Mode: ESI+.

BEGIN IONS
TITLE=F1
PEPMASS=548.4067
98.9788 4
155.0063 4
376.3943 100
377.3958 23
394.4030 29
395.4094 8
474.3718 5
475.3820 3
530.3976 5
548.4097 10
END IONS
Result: Probably LPE O-24:2, C29H58NO6P, as [M+H]+. Elutes at 9.2 min.

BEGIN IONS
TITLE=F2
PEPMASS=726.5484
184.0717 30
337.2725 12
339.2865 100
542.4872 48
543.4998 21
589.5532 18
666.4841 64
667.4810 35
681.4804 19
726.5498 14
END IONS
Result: Not annotated. Elutes at 10.0 min.

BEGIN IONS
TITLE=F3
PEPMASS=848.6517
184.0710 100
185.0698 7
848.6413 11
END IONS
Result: Tentative composition C50H91NO7P+. Elutes at 9.5 min.

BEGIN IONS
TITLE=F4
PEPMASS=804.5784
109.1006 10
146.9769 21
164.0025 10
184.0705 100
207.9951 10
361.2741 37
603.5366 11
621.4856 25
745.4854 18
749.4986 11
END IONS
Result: By mass alone: 109.1006 C8H13+. Elutes at 10.2 min.

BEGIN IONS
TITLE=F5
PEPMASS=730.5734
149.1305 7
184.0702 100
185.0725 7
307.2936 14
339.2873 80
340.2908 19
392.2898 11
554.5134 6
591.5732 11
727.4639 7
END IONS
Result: The ion is C41H81NO7P+. A better scan would help confirm this. Elutes at 10.2 min.

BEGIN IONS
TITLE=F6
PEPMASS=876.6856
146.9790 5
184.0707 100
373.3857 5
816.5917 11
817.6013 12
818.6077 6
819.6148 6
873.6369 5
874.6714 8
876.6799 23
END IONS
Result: Tentative composition C52H95NO7P+. A better scan would help confirm this. Elutes at 9.7 min.

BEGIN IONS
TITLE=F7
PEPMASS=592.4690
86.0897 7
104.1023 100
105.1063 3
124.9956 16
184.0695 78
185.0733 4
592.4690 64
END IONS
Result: The ion is C32H67NO6P+. A better scan would help confirm this. Much of the strong signal is not assigned to this ion. Elutes at 9.6 min.

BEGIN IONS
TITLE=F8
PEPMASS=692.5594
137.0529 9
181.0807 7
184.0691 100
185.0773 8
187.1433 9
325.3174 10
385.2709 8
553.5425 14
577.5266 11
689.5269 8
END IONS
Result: Tentative composition C38H79NO7P+. A better scan would help confirm this. Elutes at 9.9 min.

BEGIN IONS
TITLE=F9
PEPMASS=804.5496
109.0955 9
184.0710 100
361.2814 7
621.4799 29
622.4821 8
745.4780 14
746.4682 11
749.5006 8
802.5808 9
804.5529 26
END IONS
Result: Tentative composition C46H79NO8P+. Elutes at 10.3 min.

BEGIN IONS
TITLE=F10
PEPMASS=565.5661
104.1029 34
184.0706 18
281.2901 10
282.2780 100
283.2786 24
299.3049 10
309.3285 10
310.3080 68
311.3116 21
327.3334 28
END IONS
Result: Tentatively N-[2-(hexadecanoylamino)ethyl]octadecanamide, CCCCCCCCCCCCCCCCCC(=O)NCCNC(=O)CCCCCCCCCCCCCCC or a related isomer (C36H72N2O2, [M+H]+). Elutes at 9.4 min.
Candidates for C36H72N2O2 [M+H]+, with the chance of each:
- N-[2-(hexadecanoylamino)ethyl]octadecanamide, CCCCCCCCCCCCCCCCCC(=O)NCCNC(=O)CCCCCCCCCCCCCCC: 0.34
- N-[4-(hexadecanoylamino)butyl]hexadecanamide, CCCCCCCCCCCCCCCC(=O)NCCCCNC(=O)CCCCCCCCCCCCCCC: 0.24
- something else: 0.42

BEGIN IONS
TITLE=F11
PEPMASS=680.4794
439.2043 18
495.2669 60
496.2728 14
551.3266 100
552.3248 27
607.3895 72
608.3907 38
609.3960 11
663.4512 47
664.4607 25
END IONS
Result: Tentative composition C42H67NO4P+. Elutes at 9.4 min.

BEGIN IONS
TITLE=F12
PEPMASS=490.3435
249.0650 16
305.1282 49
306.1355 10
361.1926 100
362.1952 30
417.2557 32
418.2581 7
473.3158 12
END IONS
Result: Tentative composition C29H49NO3P+. A better scan would help confirm this. Elutes at 9.8 min.
Candidates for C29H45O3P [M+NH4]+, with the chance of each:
- bis(2,4-ditert-butylphenyl) methyl phosphite, COP(Oc1ccc(C(C)(C)C)cc1C(C)(C)C)Oc1ccc(C(C)(C)C)cc1C(C)(C)C: 0.29
- CC(C)(C)c1ccc(OP(C)(=O)Oc2ccc(C(C)(C)C)cc2C(C)(C)C)c(C(C)(C)C)c1: 0.08
- something else: 0.63

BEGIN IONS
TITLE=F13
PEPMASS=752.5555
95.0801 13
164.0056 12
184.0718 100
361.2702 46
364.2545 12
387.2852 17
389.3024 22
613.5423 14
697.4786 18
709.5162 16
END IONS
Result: Assigned ions: 709.5162 C41H74O7P+, 389.3024 C25H41O3+. Probably PA O-40:6, C43H75O7P, as [M+NH4]+. Elutes at 9.5 min.

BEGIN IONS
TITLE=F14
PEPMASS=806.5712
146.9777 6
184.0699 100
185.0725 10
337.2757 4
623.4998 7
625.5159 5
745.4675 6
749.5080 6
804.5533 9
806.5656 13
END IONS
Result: The ion is C46H81NO8P+. Elutes at 9.4 min.

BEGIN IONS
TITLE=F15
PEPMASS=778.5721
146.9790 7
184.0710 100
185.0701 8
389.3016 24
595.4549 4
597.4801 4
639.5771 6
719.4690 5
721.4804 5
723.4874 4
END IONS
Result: Tentative composition C45H81NO7P+. Elutes at 9.4 min.

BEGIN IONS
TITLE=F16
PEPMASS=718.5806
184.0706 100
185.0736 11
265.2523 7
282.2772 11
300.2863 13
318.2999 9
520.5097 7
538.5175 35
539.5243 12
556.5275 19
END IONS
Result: Neutral losses: C6H10O5 to 556.5275, C6H12O6 to 538.5175. Elutes at 10.4 min.

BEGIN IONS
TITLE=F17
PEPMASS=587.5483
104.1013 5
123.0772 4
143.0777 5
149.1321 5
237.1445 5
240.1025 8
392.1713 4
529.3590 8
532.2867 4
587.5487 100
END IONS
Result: Tentative composition C36H72N2NaO2+. Another ion of the same compound would help confirm this. Elutes at 9.5 min.

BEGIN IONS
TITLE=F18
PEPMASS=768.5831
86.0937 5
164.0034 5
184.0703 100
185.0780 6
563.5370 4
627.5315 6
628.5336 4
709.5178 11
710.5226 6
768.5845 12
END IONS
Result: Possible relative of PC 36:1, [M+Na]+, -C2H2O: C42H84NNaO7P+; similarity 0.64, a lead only. Elutes at 10.0 min.

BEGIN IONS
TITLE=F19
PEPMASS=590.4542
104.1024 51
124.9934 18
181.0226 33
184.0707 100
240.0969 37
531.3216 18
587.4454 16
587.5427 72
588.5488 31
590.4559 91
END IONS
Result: The ion is C32H65NO6P+. A better scan would help confirm this. Much of the strong signal is not assigned to this ion. Elutes at 9.3 min.

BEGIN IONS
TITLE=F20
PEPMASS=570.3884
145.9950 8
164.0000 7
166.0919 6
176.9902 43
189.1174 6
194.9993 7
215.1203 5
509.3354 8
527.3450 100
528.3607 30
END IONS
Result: Tentative composition C29H58NNaO6P+. Another ion of the same compound would help confirm this. Elutes at 9.3 min.

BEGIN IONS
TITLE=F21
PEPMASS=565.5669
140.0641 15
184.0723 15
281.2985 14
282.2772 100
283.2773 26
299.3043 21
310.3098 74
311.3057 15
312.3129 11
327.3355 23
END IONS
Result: Fragments: 327.3355 C20H43N2O+, 310.3098 C20H40NO+, 299.3043 C18H39N2O+, 282.2772 C18H36NO+. Tentative composition C36H73N2O2+. Elutes at 9.9 min.
Candidates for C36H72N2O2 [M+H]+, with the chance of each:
- N-[2-(hexadecanoylamino)ethyl]octadecanamide, CCCCCCCCCCCCCCCCCC(=O)NCCNC(=O)CCCCCCCCCCCCCCC: 0.21
- N-[4-(hexadecanoylamino)butyl]hexadecanamide, CCCCCCCCCCCCCCCC(=O)NCCCCNC(=O)CCCCCCCCCCCCCCC: 0.08
- something else: 0.71

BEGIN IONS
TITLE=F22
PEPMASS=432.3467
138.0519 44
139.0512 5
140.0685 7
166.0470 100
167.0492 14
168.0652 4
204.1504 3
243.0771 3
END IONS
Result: Tentative composition C27H46NO3+. A better scan would help confirm this. Much of the strong signal is not assigned to this ion. Elutes at 9.4 min.

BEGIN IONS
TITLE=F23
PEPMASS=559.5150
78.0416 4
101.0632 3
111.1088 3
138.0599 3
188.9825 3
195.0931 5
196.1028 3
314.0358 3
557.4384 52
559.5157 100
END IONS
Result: Tentative composition C34H68N2NaO2+. Another ion of the same compound would help confirm this. Elutes at 10.0 min.

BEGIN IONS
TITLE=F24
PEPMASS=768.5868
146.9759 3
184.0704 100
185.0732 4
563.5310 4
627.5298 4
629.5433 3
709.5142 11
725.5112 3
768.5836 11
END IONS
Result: Tentative composition C44H83NO7P+. Another ion of the same compound would help confirm this. Elutes at 9.7 min.

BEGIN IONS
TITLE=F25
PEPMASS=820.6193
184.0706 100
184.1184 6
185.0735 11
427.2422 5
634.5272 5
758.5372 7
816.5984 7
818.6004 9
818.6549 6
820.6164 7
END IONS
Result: Tentative composition C48H87NO7P+. Elutes at 9.9 min.

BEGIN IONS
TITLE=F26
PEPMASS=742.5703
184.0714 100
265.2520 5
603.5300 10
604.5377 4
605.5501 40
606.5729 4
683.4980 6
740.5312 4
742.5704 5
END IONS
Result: Tentative composition C42H81NO7P+. A better scan would help confirm this. Elutes at 10.2 min.

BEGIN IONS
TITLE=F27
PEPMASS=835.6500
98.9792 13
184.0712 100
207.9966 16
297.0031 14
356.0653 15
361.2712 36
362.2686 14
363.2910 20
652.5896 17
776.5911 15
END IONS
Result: Tentative composition C45H92N2O9P+. A better scan would help confirm this. Elutes at 9.8 min.

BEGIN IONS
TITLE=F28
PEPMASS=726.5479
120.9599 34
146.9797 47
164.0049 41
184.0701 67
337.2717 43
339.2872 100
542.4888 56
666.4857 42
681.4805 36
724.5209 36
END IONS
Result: Unknown. Elutes at 10.4 min.

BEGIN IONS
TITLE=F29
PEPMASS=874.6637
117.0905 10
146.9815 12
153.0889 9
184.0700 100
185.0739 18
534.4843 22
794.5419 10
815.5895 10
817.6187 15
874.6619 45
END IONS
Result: Tentative composition C52H93NO7P+. Elutes at 9.4 min.

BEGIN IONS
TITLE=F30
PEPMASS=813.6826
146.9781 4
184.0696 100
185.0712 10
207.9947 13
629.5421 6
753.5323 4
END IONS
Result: The ion is C47H94N2O6P+. Elutes at 10.1 min.

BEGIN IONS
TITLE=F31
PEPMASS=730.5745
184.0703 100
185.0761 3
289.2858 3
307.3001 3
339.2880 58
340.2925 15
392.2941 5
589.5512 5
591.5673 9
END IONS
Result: The ion is C41H81NO7P+. Elutes at 9.7 min.

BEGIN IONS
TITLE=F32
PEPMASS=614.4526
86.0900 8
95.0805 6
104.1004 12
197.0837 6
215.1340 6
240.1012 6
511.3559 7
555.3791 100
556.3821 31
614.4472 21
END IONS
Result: Tentative composition C36H60N3O5+. Elutes at 9.6 min.

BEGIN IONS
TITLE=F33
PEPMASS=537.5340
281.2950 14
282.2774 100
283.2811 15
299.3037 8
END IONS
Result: Peaks explained: 299.3037 C18H39N2O+, 282.2774 C18H36NO+, 281.2950 C18H37N2+. Tentatively N-[2-(hexadecanoylamino)ethyl]hexadecanamide, CCCCCCCCCCCCCCCC(=O)NCCNC(=O)CCCCCCCCCCCCCCC or a related isomer (C34H68N2O2, [M+H]+). Elutes at 10.1 min.
Candidates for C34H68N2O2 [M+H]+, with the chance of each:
- N-[2-(hexadecanoylamino)ethyl]hexadecanamide, CCCCCCCCCCCCCCCC(=O)NCCNC(=O)CCCCCCCCCCCCCCC: 0.68
- something else: 0.32

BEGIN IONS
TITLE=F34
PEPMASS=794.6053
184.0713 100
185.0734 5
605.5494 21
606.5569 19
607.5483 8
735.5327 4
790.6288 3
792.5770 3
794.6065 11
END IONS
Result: The ion is C46H85NO7P+. A better scan would help confirm this. Elutes at 9.6 min.

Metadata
Organism or sample type: Homo sapiens
Acquired on: maXis
Sample: extract: ethyl acetate and methanol; method: Bruker maXis Impact II, C18 reversed-phase LC-MS/MS; clinical group: cystic fibrosis; material: sputum
Title: Longitudinal CF Sputum Samples
Tags: Cystic Fibrosis
